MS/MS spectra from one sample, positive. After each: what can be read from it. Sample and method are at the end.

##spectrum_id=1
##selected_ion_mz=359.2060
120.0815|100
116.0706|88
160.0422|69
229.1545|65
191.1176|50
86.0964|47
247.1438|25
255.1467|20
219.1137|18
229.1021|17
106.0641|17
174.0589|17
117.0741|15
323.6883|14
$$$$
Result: Fragments with one fitting formula: 120.0815 C8H10N+, 116.0706 C5H10NO2+, 86.0964 C5H12N+. Often a marker: 120.0815 (phenylalanine immonium), 86.0964 (leucine or isoleucine immonium); isomers are possible. RT = 183 s

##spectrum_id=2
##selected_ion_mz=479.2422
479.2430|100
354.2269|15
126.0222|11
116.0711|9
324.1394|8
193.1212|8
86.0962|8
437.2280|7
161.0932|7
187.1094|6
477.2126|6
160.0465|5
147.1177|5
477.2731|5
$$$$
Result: Fragments with one fitting formula: 147.1177 C11H15+, 116.0711 C5H10NO2+, 86.0962 C5H12N+. Often a marker: 86.0962 (leucine or isoleucine immonium); isomers are possible. RT = 184 s

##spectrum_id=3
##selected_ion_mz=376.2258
116.0698|100 [C5H10NO2+]
376.2253|66 [C20H30N3O4+ precursor]
245.1317|55 [C19H17+]
120.0810|52 [C8H10N+]
86.0965|39 [C5H12N+]
217.1368|37
172.1163|27
374.1728|19
160.0436|18
245.1865|16 [C12H25N2O3+]
358.1663|15
104.0527|15
215.1398|14 [C10H19N2O3+]
211.1398|14
$$$$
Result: Ion C20H30N3O4+, likely [M+H]+ of C20H29N3O4; structure open. A better scan would help confirm this. (p = 0.73). RT = 184 s.
Ranked candidates for C20H29N3O4 [M+H]+: Phe-Pro-Ile, CCC(C)C(NC(=O)C1CCCN1C(=O)C(N)Cc1ccccc1)C(=O)O (0.15); CC(C)C(NC(=O)C1CCN(C(=O)C(N)Cc2ccccc2)CC1)C(=O)O (0.12); none of these (0.73)

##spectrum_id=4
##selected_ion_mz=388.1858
116.0702|100 [C5H10NO2+]
273.1242|80 [C15H17N2O3+]
245.1291|63 [C14H17N2O2+]
126.0548|42 [C6H8NO2+]
213.1241|37 [C10H17N2O3+]
388.1843|32 [C20H26N3O5+ precursor]
120.0797|32
157.0746|20
275.1451|18
161.0929|18 [C6H13N2O3+]
86.0971|17 [C5H12N+]
386.1859|15
160.0447|14
159.0889|13
$$$$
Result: Ion C20H26N3O5+, likely [M+H]+ of C20H25N3O5; structure open. (p = 0.85). RT = 184 s

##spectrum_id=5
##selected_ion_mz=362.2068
120.0816|100 [C8H10N+]
362.2096|76 [C19H28N3O4+ precursor]
229.1571|72 [C14H19N3+•]
360.1910|66
247.1454|59 [C14H19N2O2+]
116.0698|41 [C5H10NO2+]
160.0447|39
86.0969|39 [C5H12N+]
263.1373|32
221.1510|27 [C9H21N2O4+]
346.1728|24
114.0558|20 [C5H8NO2+]
110.0721|18 [C5H8N3+]
230.1612|16
$$$$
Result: Ion C19H28N3O4+, likely [M+H]+ of C19H27N3O4; structure open. (p = 0.82). RT = 185 s

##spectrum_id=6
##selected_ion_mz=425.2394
196.1338|100 [C11H18NO2+]
310.1750|71 [C15H24N3O4+]
425.2401|63 [C20H33N4O6+ precursor]
116.0707|59 [C5H10NO2+]
168.1397|50
408.2167|50
211.1427|46
196.0624|37 [C12H8N2O+•]
213.1225|35 [C10H17N2O3+]
197.1295|34 [C10H17N2O2+]
120.0820|30 [C8H10N+]
310.2149|29
423.2054|29
169.1419|28
$$$$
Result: Best ion formula, uncertain: C20H33N4O6+. (p = 0.84). RT = 186 s

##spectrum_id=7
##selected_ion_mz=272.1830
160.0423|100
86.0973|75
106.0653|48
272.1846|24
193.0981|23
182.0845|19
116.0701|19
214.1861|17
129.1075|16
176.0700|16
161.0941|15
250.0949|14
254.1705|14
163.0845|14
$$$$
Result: Fragments with one fitting formula: 86.0973 C5H12N+. Often a marker: 86.0973 (leucine or isoleucine immonium); isomers are possible. RT = 187 s

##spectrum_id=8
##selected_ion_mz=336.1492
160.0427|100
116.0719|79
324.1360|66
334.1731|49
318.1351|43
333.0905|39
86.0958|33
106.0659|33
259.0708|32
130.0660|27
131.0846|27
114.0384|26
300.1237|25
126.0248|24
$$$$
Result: Fragments with one fitting formula: 130.0660 C9H8N+, 106.0659 C7H8N+, 86.0958 C5H12N+. Often a marker: 130.0660 (indole methylene), 86.0958 (leucine or isoleucine immonium); isomers are possible. RT = 188 s

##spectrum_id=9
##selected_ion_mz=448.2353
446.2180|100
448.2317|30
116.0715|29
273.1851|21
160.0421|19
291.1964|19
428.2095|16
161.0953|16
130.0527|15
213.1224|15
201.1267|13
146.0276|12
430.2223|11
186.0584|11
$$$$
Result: Fragments with one fitting formula: 116.0715 C5H10NO2+. RT = 188 s

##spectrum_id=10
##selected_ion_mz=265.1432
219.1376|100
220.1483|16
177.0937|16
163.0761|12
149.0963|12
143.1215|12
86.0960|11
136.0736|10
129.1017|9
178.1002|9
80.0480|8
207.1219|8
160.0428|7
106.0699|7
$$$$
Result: Neutral losses: CH2O2 to 219.1376. Fragments with one fitting formula: 86.0960 C5H12N+. RT = 189 s

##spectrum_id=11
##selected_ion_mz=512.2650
476.2466|100 [C26H38NO5S+]
146.0266|45 [C5H8NO2S+]
213.1250|44
326.2079|42
183.1479|39
351.2318|34 [C24H31O2+]
116.0704|34 [C5H10NO2+]
126.0225|32 [C2H8NO3S+]
510.1840|30
494.2542|29 [C26H40NO6S+]
211.1450|22
333.2193|21 [C24H29O+]
510.2465|19
208.0606|18 [C10H10NO4+]
$$$$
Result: Best ion formula, uncertain: C26H42NO7S+. A better scan would help confirm this. (p = 0.88). RT = 192 s

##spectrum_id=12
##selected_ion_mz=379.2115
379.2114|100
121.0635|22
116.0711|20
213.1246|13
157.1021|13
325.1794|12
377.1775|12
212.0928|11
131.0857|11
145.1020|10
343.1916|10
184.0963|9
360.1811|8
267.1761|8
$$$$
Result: Neutral losses: 2 H2O to 343.1916, 3 H2O to 325.1794. Fragments with one fitting formula: 157.1021 C12H13+, 145.1020 C11H13+, 131.0857 C10H11+, 116.0711 C5H10NO2+. RT = 193 s

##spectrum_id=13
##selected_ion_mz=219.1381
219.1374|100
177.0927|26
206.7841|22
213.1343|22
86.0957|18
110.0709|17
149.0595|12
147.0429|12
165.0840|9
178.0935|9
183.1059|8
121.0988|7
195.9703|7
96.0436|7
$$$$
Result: The ion at 110.0709 would be the monomer if this is a proton-bound dimer. Fragments with one fitting formula: 86.0957 C5H12N+. Often a marker: 86.0957 (leucine or isoleucine immonium); isomers are possible. RT = 193 s

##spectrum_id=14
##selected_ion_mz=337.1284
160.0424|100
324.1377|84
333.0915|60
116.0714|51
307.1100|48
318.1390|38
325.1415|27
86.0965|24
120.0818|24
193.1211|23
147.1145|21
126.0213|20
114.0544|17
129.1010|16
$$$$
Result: Fragments with one fitting formula: 120.0818 C8H10N+, 116.0714 C5H10NO2+, 114.0544 C5H8NO2+, 86.0965 C5H12N+. Often a marker: 120.0818 (phenylalanine immonium), 86.0965 (leucine or isoleucine immonium); isomers are possible. RT = 193 s

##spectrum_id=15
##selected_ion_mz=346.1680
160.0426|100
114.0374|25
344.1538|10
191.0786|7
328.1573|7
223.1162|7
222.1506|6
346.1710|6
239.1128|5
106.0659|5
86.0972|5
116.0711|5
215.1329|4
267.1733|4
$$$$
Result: Tentative formulas, best first: C16H28NO5S+, score 0.47. RT = 194 s

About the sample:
Sample origin: Mus musculus
Mass spectrometer: maXis
Study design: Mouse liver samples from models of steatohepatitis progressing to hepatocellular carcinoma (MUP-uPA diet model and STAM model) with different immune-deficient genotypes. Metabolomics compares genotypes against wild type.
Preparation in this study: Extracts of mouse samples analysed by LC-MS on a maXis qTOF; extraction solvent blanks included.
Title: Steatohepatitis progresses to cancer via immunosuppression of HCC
